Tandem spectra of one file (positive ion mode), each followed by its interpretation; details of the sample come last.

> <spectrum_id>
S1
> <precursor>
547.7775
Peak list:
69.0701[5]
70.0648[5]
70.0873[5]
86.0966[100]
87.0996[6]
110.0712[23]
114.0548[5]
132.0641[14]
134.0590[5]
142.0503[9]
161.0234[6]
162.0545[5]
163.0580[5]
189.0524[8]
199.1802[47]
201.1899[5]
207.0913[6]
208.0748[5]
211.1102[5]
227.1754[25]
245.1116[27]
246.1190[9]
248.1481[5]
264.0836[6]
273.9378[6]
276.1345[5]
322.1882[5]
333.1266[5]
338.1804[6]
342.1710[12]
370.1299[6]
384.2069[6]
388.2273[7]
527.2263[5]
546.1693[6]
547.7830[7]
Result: Fragments with one fitting formula: 110.0712 C5H8N3+, 86.0966 C5H12N+, 70.0648 C4H8N+. Possible markers: 110.0712 (histidine immonium), 86.0966 (leucine or isoleucine immonium). Retention time: 275 s.

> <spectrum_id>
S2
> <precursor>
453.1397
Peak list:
53.0376[7] "C4H5+"
69.0346[6]
72.0519[5]
85.0290[14] "C4H5O2+"
91.0529[8]
116.9607[6]
123.0447[45] "C7H7O2+"
124.0457[5]
127.0367[7]
131.0473[9]
138.9693[7]
139.0391[100] "C7H7O3+"
140.0404[7]
148.0503[8]
151.0432[13]
161.0183[11]
162.0440[7]
165.0595[11]
169.0449[8]
187.0368[6]
189.0580[7]
196.0960[7]
207.0901[9]
211.0122[5]
239.0678[12]
248.0566[8]
252.9709[7]
291.0889[26]
292.0888[10]
333.1070[7]
453.1358[8] "C21H25O11+ (precursor)"
Result: C21H25O11+; most likely C21H24O11 as [M+H]+. No structure assigned. A better scan would help confirm this. (p = 0.73). Retention time: 280 s.
Candidates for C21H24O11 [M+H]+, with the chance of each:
  Catechin 3-O-glucose, OCC1OC(OC2Cc3c(O)cc(O)cc3OC2c2ccc(O)c(O)c2)C(O)C(O)C1O: 0.16
  Catechin-5-O-glucoside, OCC1OC(Oc2cc(O)cc3c2CC(O)C(c2ccc(O)c(O)c2)O3)C(O)C(O)C1O: 0.14
  Catechin 7-O-glucopyranoside, OCC1OC(Oc2cc(O)c3c(c2)OC(c2ccc(O)c(O)c2)C(O)C3)C(O)C(O)C1O: 0.08
  OCC1OC(CO)(OC2Cc3c(O)cc(O)cc3OC2c2ccc(O)c(O)c2)C(O)C1O: 0.07
  Catechin 3'-glucoside, OCC1OC(Oc2cc(C3Oc4cc(O)cc(O)c4CC3O)ccc2O)C(O)C(O)C1O: 0.04
  not listed: 0.51

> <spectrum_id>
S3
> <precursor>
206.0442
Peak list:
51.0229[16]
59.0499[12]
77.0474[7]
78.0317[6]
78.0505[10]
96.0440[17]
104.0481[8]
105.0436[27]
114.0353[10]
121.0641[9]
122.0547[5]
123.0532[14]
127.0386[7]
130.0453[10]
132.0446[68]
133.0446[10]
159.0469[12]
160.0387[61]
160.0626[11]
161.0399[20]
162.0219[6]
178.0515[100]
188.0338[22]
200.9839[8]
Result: C10H8NO4+; most likely C10H7NO4 as [M+H]+. No structure assigned. Retention time: 280 s.

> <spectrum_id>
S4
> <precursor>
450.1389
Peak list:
76.9891[4]
109.0275[5] "C6H5O2+"
116.0701[5] "C5H10NO2+"
116.9618[5]
119.0497[25] "C8H7O+"
119.8862[5]
123.0438[33] "C7H7O2+"
124.0484[5]
130.0499[7] "C5H8NO3+"
135.0393[5]
139.0381[18] "C7H7O3+"
140.0419[5]
146.9060[6]
147.0437[16] "C9H7O2+"
148.0618[5]
149.0681[10]
150.0652[4]
151.0387[100] "C8H7O3+"
152.0412[16]
153.0587[13]
161.0621[7]
163.0378[9] "C9H7O3+"
165.0541[8] "C9H9O3+"
175.0409[10]
176.0432[5]
181.0498[9] "C9H9O4+"
207.0699[13]
216.0376[4]
259.0555[4]
287.0602[6]
287.7882[4]
291.0896[5]
302.8759[5]
303.0848[88] "C16H15O6+"
304.0890[11]
305.0902[6]
Result: Tentative composition C21H24NO10+. (p = 0.52). Retention time: 288 s.
Candidates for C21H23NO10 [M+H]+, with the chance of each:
  O=C(O)CCC(NCc1c(O)cc(O)c2c1OC(c1ccc(O)c(O)c1)C(O)C2)C(=O)O (in silico): 0.14
  not listed: 0.86

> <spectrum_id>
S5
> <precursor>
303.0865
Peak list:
55.0179[18] "C3H3O+"
73.0386[9]
75.0532[12]
77.0384[8] "C6H5+"
78.0454[19] "C6H6+•"
83.0132[10] "C4H3O2+"
95.0477[26]
109.0300[11]
110.0715[9]
111.0178[10]
119.0469[12]
123.0447[100] "C7H7O2+"
127.0554[10]
131.1020[11]
133.0668[7]
139.0360[29]
147.0431[12] "C9H7O2+"
150.8575[8]
151.0384[89] "C8H7O3+"
152.0437[9]
153.0188[9] "C7H5O4+"
160.9276[8]
161.0605[11]
163.0373[17]
165.0604[14]
167.0689[9] "C9H11O3+"
168.0703[9]
171.0821[12]
173.0566[7]
177.0548[10] "C10H9O3+"
181.0491[16] "C9H9O4+"
208.0682[10]
223.0969[9]
231.0650[16] "C13H11O4+ (loss of C3H4O2)"
259.0578[27]
303.0902[30]
Result: Tentative composition C16H15O6+. A better scan would help confirm this. (p = 0.82). Retention time: 297 s.

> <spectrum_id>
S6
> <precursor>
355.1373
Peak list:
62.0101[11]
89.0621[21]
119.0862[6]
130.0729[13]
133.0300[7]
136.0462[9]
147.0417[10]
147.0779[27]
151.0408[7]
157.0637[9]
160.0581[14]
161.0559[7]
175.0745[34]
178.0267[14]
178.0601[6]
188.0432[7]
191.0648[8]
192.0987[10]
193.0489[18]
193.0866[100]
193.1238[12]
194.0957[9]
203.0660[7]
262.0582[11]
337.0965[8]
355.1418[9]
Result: Ion formula C17H23O8+; adduct and structure open. A better scan would help confirm this. Retention time: 298 s.

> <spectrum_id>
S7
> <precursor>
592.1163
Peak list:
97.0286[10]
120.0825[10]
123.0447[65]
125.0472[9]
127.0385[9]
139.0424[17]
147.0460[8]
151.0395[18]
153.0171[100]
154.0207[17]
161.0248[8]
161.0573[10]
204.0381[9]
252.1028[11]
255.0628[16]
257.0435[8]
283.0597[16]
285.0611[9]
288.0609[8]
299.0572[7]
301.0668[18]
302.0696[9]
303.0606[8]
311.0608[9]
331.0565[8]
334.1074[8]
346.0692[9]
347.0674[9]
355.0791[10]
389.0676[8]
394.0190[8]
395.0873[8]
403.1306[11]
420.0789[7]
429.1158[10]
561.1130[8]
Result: Fragments with one fitting formula: 127.0385 C6H7O3+, 97.0286 C5H5O2+. Retention time: 301 s.

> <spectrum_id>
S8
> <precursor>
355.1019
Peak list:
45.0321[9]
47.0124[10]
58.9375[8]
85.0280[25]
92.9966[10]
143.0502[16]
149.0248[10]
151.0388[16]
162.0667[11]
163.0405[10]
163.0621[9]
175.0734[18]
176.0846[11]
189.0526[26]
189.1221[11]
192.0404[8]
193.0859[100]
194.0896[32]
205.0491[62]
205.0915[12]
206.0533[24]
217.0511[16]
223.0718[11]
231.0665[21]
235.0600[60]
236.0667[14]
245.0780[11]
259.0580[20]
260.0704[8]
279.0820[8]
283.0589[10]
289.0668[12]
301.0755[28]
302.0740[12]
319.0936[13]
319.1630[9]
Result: C16H19O9+; most likely C16H18O9 as [M+H]+. No structure assigned. Retention time: 302 s.

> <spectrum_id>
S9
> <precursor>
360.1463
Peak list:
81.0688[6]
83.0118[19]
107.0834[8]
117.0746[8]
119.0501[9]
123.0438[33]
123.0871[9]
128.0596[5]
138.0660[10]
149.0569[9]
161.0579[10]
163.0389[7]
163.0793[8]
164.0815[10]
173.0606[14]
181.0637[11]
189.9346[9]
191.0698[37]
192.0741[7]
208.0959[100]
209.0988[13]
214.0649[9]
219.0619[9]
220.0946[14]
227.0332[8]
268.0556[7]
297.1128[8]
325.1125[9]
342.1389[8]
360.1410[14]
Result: Fragments with one fitting formula: 138.0660 C6H8N3O+, 123.0438 C7H7O2+. Retention time: 305 s.

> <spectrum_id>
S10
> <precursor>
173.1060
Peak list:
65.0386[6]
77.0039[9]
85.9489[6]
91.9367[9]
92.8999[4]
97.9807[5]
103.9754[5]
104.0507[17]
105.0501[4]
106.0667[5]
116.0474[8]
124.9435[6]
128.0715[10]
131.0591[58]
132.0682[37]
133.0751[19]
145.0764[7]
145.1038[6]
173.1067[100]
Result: Tentative composition C11H13N2+. A better scan would help confirm this. Retention time: 326 s.

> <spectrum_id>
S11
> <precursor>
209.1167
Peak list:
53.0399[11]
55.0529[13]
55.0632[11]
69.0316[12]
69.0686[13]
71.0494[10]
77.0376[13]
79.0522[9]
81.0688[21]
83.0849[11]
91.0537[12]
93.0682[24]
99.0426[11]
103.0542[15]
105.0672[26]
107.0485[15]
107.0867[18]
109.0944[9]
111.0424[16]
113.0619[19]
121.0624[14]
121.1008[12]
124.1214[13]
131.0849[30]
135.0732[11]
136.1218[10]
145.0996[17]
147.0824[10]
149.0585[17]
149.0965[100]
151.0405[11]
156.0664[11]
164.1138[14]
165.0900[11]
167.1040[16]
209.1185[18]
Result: Ion formula C12H17O3+; adduct and structure open. Retention time: 333 s.

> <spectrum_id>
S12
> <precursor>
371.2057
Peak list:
45.0327[9] "C2H5O+"
72.9561[6]
77.0468[10]
79.0548[7] "C6H7+"
82.0383[9]
93.0694[9] "C7H9+"
95.0644[11]
97.0307[9]
109.0274[8] "C6H5O2+"
109.0990[10]
117.0542[11] "C5H9O3+"
119.0489[11] "C8H7O+"
120.0897[8]
121.0947[7]
127.0383[7] "C6H7O3+"
130.0502[7]
133.0734[7]
137.0955[16] "C9H13O+"
137.1153[9]
143.0674[12]
145.0537[8]
148.0455[8]
149.0959[100] "C10H13O+"
150.1006[9]
162.0973[9]
166.1293[8]
169.0848[8] "C9H13O3+"
205.0645[8]
208.0694[20]
209.1512[50]
210.1547[11]
211.1621[8]
242.1324[6]
264.0759[10]
351.1154[7]
356.1266[8]
Result: Tentative composition C19H31O7+. A better scan would help confirm this. (p = 0.82). Retention time: 348 s.

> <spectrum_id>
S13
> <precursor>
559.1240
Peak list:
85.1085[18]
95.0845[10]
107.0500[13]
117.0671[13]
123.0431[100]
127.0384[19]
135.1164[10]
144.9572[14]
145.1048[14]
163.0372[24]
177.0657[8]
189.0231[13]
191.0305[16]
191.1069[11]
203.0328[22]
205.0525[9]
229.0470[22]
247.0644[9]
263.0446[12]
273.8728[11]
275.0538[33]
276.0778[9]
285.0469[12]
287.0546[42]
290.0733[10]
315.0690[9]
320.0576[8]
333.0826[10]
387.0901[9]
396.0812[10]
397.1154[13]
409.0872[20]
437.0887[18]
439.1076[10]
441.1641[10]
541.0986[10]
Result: Fragments with one fitting formula: 135.1164 C10H15+, 127.0384 C6H7O3+. Retention time: 350 s.

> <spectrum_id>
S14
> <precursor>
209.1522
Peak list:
48.0283[14]
55.0538[50] "C4H7+"
57.0157[9]
59.0487[13] "C3H7O+"
68.9997[12]
69.0715[12]
71.0502[13]
71.0643[11]
77.1123[9]
79.0552[9]
81.0724[10]
82.9494[12]
91.0526[41]
93.0703[10] "C7H9+"
95.0840[11]
97.0989[18]
98.0903[12]
99.0782[9]
100.0829[17]
107.0852[32] "C8H11+"
108.0881[16]
109.1057[12]
111.0444[10] "C6H7O2+ (loss of C7H14)"
111.0818[9]
119.0843[18] "C9H11+ (loss of C4H10O2)"
120.0892[22]
123.0839[10]
125.0536[9]
125.0919[9]
133.1011[13] "C10H13+ (loss of C3H8O2)"
149.0966[98] "C10H13O+ (loss of C3H8O)"
150.1350[10]
151.1105[100] "C10H15O+ (loss of C3H6O)"
158.1110[12]
167.1047[19]
173.1367[12]
Result: Tentative composition C13H21O2+. (p = 0.60). Retention time: 350 s.
Candidates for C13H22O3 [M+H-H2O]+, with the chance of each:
  9-Epiblumenol B, CC1=CC(=O)CC(C)(C)C1(O)CCC(C)O: 0.15
  not listed: 0.85

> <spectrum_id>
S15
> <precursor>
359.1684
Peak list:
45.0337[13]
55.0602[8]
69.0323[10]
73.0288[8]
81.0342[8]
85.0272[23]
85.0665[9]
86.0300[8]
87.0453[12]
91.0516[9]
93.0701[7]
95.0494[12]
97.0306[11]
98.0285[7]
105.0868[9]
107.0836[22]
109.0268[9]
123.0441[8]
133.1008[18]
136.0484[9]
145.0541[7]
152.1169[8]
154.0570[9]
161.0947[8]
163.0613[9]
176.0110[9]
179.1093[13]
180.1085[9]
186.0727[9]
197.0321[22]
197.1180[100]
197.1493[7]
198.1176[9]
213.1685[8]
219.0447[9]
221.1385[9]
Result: Tentative composition C17H27O8+. Retention time: 353 s.

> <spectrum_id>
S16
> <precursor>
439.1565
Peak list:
77.0383[4] "C6H5+"
95.0124[5] "C5H3O2+"
95.0479[9]
107.0501[8]
110.0646[10]
123.0445[33] "C7H7O2+"
124.0501[8]
125.0241[13]
127.0371[6]
137.0561[10]
140.0468[5]
148.0256[6]
153.0175[29] "C7H5O4+"
155.0726[21]
157.9042[6]
167.0666[14]
177.0531[7]
179.0321[6]
183.0647[100] "C9H11O4+"
184.0491[9]
184.0683[6]
187.0805[6]
195.0623[7]
199.0347[10]
208.0773[6]
217.0914[9]
226.0791[17]
247.0578[5]
271.0610[28]
273.0717[5]
285.0374[11]
289.1049[7]
331.0505[5]
403.0671[5]
403.8336[5]
437.1690[5]
Result: Tentative composition C21H27O10+. A better scan would help confirm this. (p = 0.85). Retention time: 355 s.

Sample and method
Organism: Nepenthes x ventrata
Mass spectrometer: Bruker Daltonics maXis series
Time: 72 h
Treatment: fed Drosophila melanogaster
Method: concentrated injection, positive mode
Extract: polar (methanol buffer)
Material: leaf blade
Study: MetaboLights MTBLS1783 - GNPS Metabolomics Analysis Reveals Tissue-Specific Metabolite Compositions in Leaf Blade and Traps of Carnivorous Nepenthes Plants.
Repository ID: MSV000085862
